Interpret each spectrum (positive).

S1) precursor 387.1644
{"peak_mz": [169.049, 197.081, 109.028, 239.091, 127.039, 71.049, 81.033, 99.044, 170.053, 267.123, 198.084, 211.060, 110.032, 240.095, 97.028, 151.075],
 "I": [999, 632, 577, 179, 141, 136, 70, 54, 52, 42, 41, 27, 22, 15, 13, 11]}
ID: Best ion formula, uncertain: C18H27O9+. Elutes at 410 s.
Assigned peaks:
  m/z 71.049 C4H7O+
  m/z 81.033 C5H5O+
  m/z 99.044 C5H7O2+
  m/z 109.028 C6H5O2+
  m/z 127.039 C6H7O3+
  m/z 169.049 C8H9O4+
  m/z 197.081 C10H13O4+
  m/z 239.091 C12H15O5+
  m/z 267.123 C14H19O5+
Candidates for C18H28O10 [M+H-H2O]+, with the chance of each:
  CC(=O)OCC1OC(O)C(OC(=O)C(C)C)C(OC(=O)C(C)C)C1OC(C)=O (in silico): 0.04
  CC(=O)OCC1OC(O)C(OC(C)=O)C(OC(=O)C(C)C)C1OC(=O)C(C)C (in silico): 0.03
  CC(=O)OCC1OC(O)C(OC(=O)C(C)C)C(OC(C)=O)C1OC(=O)C(C)C (in silico): 0.03
  none of these: 0.90

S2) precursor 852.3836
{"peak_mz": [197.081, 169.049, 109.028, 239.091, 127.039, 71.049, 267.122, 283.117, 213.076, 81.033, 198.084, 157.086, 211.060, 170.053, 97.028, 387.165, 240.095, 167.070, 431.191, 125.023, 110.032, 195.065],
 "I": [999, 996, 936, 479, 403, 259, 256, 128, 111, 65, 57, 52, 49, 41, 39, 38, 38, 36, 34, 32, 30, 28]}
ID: Fragments with one fitting formula: 169.049 C8H9O4+, 157.086 C8H13O3+, 127.039 C6H7O3+, 109.028 C6H5O2+, 81.033 C5H5O+, 71.049 C4H7O+. Elutes at 419 s.

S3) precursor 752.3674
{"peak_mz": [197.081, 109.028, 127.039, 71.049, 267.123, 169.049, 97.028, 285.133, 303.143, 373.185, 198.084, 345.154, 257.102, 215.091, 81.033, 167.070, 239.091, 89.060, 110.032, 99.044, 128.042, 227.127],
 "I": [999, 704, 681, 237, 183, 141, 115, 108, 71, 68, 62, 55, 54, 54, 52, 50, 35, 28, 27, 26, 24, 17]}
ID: Fragments with one fitting formula: 169.049 C8H9O4+, 167.070 C9H11O3+, 127.039 C6H7O3+, 109.028 C6H5O2+, 97.028 C5H5O2+, 81.033 C5H5O+, 71.049 C4H7O+. Elutes at 403 s.

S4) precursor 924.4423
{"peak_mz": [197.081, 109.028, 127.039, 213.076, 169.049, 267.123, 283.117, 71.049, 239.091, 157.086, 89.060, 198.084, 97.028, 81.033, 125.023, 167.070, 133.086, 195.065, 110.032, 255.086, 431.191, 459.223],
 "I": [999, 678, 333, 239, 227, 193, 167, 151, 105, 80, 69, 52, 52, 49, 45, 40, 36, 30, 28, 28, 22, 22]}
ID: Fragments with one fitting formula: 169.049 C8H9O4+, 157.086 C8H13O3+, 127.039 C6H7O3+, 109.028 C6H5O2+, 97.028 C5H5O2+, 89.060 C4H9O2+, 71.049 C4H7O+. Elutes at 442 s.

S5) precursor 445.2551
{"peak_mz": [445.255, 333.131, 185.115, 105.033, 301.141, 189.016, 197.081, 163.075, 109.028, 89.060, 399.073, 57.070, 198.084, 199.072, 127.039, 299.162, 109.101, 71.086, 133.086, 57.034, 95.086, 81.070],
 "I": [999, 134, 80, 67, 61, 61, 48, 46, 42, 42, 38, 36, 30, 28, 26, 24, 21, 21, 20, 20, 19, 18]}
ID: Best ion formula, uncertain: C24H38NaO6+. Elutes at 406 s.
Assigned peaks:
  m/z 57.034 C3H5O+
  m/z 57.070 C4H9+
  m/z 71.086 C5H11+
  m/z 81.070 C6H9+
  m/z 95.086 C7H11+
  m/z 105.033 C7H5O+
  m/z 109.028 C6H5O2+
  m/z 109.101 C8H13+
  m/z 127.039 C6H7O3+
  m/z 163.075 C10H11O2+
  m/z 185.115 C8H18NaO3+
  m/z 189.016 C8H6NaO4+
  m/z 197.081 C10H13O4+
  m/z 299.162 C17H24NaO3+
  m/z 301.141 C16H22NaO4+
  m/z 333.131 C16H22NaO6+
  m/z 445.255 C24H38NaO6+ precursor

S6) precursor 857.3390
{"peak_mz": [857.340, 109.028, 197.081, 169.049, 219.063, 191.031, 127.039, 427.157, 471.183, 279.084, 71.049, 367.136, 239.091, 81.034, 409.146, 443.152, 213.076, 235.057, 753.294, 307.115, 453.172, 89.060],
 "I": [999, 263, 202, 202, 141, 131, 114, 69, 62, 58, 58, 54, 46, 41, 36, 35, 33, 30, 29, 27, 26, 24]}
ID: Fragments with one fitting formula: 169.049 C8H9O4+, 127.039 C6H7O3+, 109.028 C6H5O2+, 89.060 C4H9O2+, 81.034 C5H5O+, 71.049 C4H7O+. Elutes at 420 s.

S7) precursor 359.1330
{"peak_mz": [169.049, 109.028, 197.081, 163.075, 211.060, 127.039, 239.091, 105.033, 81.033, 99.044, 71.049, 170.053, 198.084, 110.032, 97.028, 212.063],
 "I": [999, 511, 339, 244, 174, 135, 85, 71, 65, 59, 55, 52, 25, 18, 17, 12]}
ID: Best ion formula, uncertain: C16H23O9+. Elutes at 415 s.
Assigned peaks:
  m/z 71.049 C4H7O+
  m/z 81.033 C5H5O+
  m/z 99.044 C5H7O2+
  m/z 105.033 C7H5O+
  m/z 109.028 C6H5O2+
  m/z 127.039 C6H7O3+
  m/z 163.075 C10H11O2+
  m/z 169.049 C8H9O4+
  m/z 197.081 C10H13O4+
  m/z 211.060 C10H11O5+
  m/z 239.091 C12H15O5+

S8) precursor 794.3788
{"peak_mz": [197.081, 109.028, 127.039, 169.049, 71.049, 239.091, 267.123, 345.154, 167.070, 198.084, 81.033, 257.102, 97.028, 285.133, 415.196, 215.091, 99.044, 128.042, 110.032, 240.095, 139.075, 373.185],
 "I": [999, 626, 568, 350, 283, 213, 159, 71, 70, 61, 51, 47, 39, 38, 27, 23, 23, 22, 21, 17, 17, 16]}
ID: [M+NH4]+ of C36H56O18; a weak lead is CC(=O)OCC1OC(OC2(COC(C)=O)OC(COC(=O)C(C)C)C(OC(=O)C(C)C)C2OC(=O)C(C)C)C(O)C(OC(=O)C(C)C)C1OC(=O)C(C)C or something close to it. Another ion of the same compound would help confirm this. Elutes at 440 s.
Assigned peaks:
  m/z 71.049 C4H7O+
  m/z 81.033 C5H5O+
  m/z 109.028 C6H5O2+
  m/z 127.039 C6H7O3+
  m/z 167.070 C9H11O3+
  m/z 169.049 C8H9O4+
  m/z 197.081 C10H13O4+
  m/z 239.091 C12H15O5+
  m/z 257.102 C12H17O6+
  m/z 267.123 C14H19O5+
  m/z 345.154 C16H25O8+

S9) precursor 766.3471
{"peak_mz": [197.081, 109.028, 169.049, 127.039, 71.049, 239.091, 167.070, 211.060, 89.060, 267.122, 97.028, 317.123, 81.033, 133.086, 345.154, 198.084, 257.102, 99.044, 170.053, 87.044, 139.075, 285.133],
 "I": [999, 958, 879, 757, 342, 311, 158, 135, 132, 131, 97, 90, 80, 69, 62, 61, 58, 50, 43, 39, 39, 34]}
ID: Ion C34H56NO18+, likely [M+NH4]+ of C34H52O18; structure open. Another ion of the same compound would help confirm this. Elutes at 412 s.
Assigned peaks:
  m/z 71.049 C4H7O+
  m/z 81.033 C5H5O+
  m/z 89.060 C4H9O2+
  m/z 97.028 C5H5O2+
  m/z 99.044 C5H7O2+
  m/z 109.028 C6H5O2+
  m/z 127.039 C6H7O3+
  m/z 133.086 C6H13O3+
  m/z 167.070 C9H11O3+
  m/z 169.049 C8H9O4+
  m/z 197.081 C10H13O4+
  m/z 211.060 C10H11O5+
  m/z 239.091 C12H15O5+
  m/z 257.102 C12H17O6+
  m/z 267.122 C14H19O5+
  m/z 317.123 C14H21O8+
  m/z 345.154 C16H25O8+

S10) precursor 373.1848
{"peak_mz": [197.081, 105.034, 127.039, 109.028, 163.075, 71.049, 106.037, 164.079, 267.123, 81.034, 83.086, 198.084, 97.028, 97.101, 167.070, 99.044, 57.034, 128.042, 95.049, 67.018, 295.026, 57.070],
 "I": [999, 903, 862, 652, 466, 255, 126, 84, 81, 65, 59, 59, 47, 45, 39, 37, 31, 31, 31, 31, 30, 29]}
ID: Best ion formula, uncertain: C18H29O8+. Elutes at 406 s.
Assigned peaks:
  m/z 71.049 C4H7O+
  m/z 81.034 C5H5O+
  m/z 83.086 C6H11+
  m/z 97.028 C5H5O2+
  m/z 97.101 C7H13+
  m/z 105.034 C7H5O+
  m/z 109.028 C6H5O2+
  m/z 127.039 C6H7O3+
  m/z 163.075 C10H11O2+
  m/z 197.081 C10H13O4+
  m/z 267.123 C14H19O5+

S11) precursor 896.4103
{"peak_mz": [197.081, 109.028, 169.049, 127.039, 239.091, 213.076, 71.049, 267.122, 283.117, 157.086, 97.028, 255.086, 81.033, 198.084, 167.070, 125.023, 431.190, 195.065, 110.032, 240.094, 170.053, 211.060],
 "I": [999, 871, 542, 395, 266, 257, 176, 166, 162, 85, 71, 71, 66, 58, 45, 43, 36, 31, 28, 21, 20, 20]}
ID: Fragments with one fitting formula: 169.049 C8H9O4+, 157.086 C8H13O3+, 127.039 C6H7O3+, 109.028 C6H5O2+, 97.028 C5H5O2+, 81.033 C5H5O+, 71.049 C4H7O+. Elutes at 412 s.

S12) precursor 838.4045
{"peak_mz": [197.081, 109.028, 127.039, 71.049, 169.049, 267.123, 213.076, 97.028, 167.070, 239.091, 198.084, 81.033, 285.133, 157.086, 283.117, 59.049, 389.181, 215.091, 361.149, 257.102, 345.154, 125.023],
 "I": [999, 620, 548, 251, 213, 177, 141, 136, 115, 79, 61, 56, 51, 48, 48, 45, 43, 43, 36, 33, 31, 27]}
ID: Fragments with one fitting formula: 169.049 C8H9O4+, 127.039 C6H7O3+, 109.028 C6H5O2+, 97.028 C5H5O2+, 81.033 C5H5O+, 71.049 C4H7O+. Elutes at 432 s.

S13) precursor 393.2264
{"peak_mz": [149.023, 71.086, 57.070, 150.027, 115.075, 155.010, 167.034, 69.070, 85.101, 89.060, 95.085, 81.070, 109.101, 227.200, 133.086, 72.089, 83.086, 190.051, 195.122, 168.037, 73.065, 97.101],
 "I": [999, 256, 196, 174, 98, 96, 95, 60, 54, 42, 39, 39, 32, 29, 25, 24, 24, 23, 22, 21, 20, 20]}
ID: Ion C22H33O6+, likely [M+H]+ of C22H32O6; structure open. Elutes at 426 s.
Assigned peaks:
  m/z 57.070 C4H9+
  m/z 69.070 C5H9+
  m/z 71.086 C5H11+
  m/z 85.101 C6H13+
  m/z 115.075 C6H11O2+
  m/z 149.023 C8H5O3+
  m/z 167.034 C8H7O4+

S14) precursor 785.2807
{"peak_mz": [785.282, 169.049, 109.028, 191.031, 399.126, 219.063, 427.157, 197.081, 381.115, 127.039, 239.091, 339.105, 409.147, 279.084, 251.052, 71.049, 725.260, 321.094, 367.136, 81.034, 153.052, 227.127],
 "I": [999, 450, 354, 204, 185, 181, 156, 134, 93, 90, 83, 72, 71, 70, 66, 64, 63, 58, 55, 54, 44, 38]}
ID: Ion C34H50NaO19+, likely [M+Na]+ of C34H50O19; structure open. Another ion of the same compound would help confirm this. Elutes at 405 s.
Assigned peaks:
  m/z 71.049 C4H7O+
  m/z 81.034 C5H5O+
  m/z 109.028 C6H5O2+
  m/z 127.039 C6H7O3+
  m/z 153.052 C6H10NaO3+
  m/z 169.049 C8H9O4+
  m/z 191.031 C8H8NaO4+
  m/z 197.081 C10H13O4+
  m/z 219.063 C10H12NaO4+
  m/z 227.127 C12H19O4+
  m/z 239.091 C12H15O5+
  m/z 251.052 C10H12NaO6+
  m/z 279.084 C12H16NaO6+
  m/z 321.094 C14H18NaO7+
  m/z 339.105 C14H20NaO8+
  m/z 367.136 C16H24NaO8+
  m/z 381.115 C16H22NaO9+
  m/z 399.126 C16H24NaO10+
  m/z 409.147 C18H26NaO9+
  m/z 427.157 C18H28NaO10+
  m/z 725.260 C32H46NaO17+
  m/z 785.282 C34H50NaO19+ precursor

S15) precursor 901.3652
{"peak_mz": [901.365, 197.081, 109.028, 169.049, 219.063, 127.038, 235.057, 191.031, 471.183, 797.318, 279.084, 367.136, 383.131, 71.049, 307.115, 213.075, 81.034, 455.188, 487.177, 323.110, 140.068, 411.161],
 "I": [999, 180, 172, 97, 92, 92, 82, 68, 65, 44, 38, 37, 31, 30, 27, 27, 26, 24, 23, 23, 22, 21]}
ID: Fragments with one fitting formula: 169.049 C8H9O4+, 109.028 C6H5O2+, 81.034 C5H5O+, 71.049 C4H7O+. Elutes at 414 s.

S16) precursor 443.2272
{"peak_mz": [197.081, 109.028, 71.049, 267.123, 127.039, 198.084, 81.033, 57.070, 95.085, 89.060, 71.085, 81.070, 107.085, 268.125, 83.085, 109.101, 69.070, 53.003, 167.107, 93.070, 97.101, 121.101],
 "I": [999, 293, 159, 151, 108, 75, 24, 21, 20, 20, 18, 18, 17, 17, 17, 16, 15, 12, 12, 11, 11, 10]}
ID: Candidate ion formulas, none certain: C22H35O9+ 0.83. If right, neutral C22H34O9, [M+H]+. Under C22H35O9+: fragment formulas: 267.123 C14H19O5+, 197.081 C10H13O4+, 127.039 C6H7O3+, 109.028 C6H5O2+, 71.049 C4H7O+. Elutes at 420 s.

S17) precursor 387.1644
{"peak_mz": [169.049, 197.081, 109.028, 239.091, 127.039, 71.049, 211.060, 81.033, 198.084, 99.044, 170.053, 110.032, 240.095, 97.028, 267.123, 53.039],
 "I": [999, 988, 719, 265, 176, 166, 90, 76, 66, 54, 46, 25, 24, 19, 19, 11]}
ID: Best ion formula, uncertain: C18H27O9+. Elutes at 443 s.
Assigned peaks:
  m/z 71.049 C4H7O+
  m/z 81.033 C5H5O+
  m/z 99.044 C5H7O2+
  m/z 109.028 C6H5O2+
  m/z 127.039 C6H7O3+
  m/z 169.049 C8H9O4+
  m/z 197.081 C10H13O4+
  m/z 211.060 C10H11O5+
  m/z 239.091 C12H15O5+
Candidates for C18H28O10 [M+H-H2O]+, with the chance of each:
  CC(=O)OCC1OC(O)C(OC(=O)C(C)C)C(OC(=O)C(C)C)C1OC(C)=O (in silico): 0.04
  CC(=O)OCC1OC(O)C(OC(C)=O)C(OC(=O)C(C)C)C1OC(=O)C(C)C (in silico): 0.03
  CC(=O)OCC1OC(O)C(OC(=O)C(C)C)C(OC(C)=O)C1OC(=O)C(C)C (in silico): 0.03
  none of these: 0.90

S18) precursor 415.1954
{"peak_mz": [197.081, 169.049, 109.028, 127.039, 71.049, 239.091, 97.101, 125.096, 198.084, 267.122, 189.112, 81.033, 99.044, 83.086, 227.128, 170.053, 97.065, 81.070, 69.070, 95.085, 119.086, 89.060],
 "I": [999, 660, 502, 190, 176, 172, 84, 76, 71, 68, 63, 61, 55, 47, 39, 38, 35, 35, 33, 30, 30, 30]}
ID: Best ion formula, uncertain: C20H31O9+. Elutes at 398 s.
Assigned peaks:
  m/z 71.049 C4H7O+
  m/z 81.033 C5H5O+
  m/z 83.086 C6H11+
  m/z 97.101 C7H13+
  m/z 99.044 C5H7O2+
  m/z 109.028 C6H5O2+
  m/z 125.096 C8H13O+
  m/z 127.039 C6H7O3+
  m/z 169.049 C8H9O4+
  m/z 189.112 C9H17O4+
  m/z 197.081 C10H13O4+
  m/z 239.091 C12H15O5+
  m/z 267.122 C14H19O5+

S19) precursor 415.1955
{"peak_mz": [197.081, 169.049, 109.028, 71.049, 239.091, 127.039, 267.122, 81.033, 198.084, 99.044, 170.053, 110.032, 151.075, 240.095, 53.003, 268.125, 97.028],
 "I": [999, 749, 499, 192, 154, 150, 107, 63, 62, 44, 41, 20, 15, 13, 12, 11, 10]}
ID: Best ion formula, uncertain: C20H31O9+. Elutes at 442 s.
Assigned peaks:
  m/z 71.049 C4H7O+
  m/z 81.033 C5H5O+
  m/z 99.044 C5H7O2+
  m/z 109.028 C6H5O2+
  m/z 127.039 C6H7O3+
  m/z 169.049 C8H9O4+
  m/z 197.081 C10H13O4+
  m/z 239.091 C12H15O5+
  m/z 267.122 C14H19O5+

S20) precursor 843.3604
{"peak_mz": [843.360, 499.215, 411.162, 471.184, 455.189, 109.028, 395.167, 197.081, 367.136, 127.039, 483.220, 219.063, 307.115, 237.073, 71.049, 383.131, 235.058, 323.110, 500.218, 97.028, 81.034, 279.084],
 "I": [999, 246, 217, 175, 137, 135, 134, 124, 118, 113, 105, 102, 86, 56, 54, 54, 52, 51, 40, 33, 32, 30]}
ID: Fragments with one fitting formula: 127.039 C6H7O3+, 109.028 C6H5O2+, 97.028 C5H5O2+, 81.034 C5H5O+, 71.049 C4H7O+. Elutes at 431 s.

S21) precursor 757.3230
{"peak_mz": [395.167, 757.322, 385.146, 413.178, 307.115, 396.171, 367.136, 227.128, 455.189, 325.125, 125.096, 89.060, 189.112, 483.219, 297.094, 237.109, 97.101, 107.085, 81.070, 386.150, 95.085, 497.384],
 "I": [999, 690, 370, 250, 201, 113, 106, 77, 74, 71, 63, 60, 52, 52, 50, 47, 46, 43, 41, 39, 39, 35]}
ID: Fragments with one fitting formula: 125.096 C8H13O+, 89.060 C4H9O2+. Elutes at 426 s.

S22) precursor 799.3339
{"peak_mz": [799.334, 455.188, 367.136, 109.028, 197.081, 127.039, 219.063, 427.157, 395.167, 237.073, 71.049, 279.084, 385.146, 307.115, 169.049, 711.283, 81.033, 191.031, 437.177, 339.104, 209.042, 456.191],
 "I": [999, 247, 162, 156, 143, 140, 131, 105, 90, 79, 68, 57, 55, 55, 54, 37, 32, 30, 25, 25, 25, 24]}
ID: [M+Na]+ of C36H56O18; a weak lead is CC(=O)OCC1OC(OC2(COC(C)=O)OC(COC(=O)C(C)C)C(OC(=O)C(C)C)C2OC(=O)C(C)C)C(O)C(OC(=O)C(C)C)C1OC(=O)C(C)C or something close to it. Likely class: Organooxygen compounds. Elutes at 441 s.
Assigned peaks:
  m/z 71.049 C4H7O+
  m/z 81.033 C5H5O+
  m/z 109.028 C6H5O2+
  m/z 127.039 C6H7O3+
  m/z 169.049 C8H9O4+
  m/z 191.031 C8H8NaO4+
  m/z 197.081 C10H13O4+
  m/z 209.042 C8H10NaO5+
  m/z 219.063 C10H12NaO4+
  m/z 237.073 C10H14NaO5+
  m/z 279.084 C12H16NaO6+
  m/z 307.115 C14H20NaO6+
  m/z 339.104 C14H20NaO8+
  m/z 367.136 C16H24NaO8+
  m/z 385.146 C16H26NaO9+
  m/z 395.167 C18H28NaO8+
  m/z 427.157 C18H28NaO10+
  m/z 437.177 C20H30NaO9+
  m/z 455.188 C20H32NaO10+
  m/z 799.334 C36H56NaO18+ precursor

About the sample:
Source given for the study: built environment
MS platform: Q Exactive
Study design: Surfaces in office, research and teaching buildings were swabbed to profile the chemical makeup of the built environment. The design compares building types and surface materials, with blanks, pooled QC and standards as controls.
Sample: extract: 50% ethanol; method: C18 positive ESI Q Exactive Plus; material: metal surface swab; setting: office building; surface location: flag
Dataset: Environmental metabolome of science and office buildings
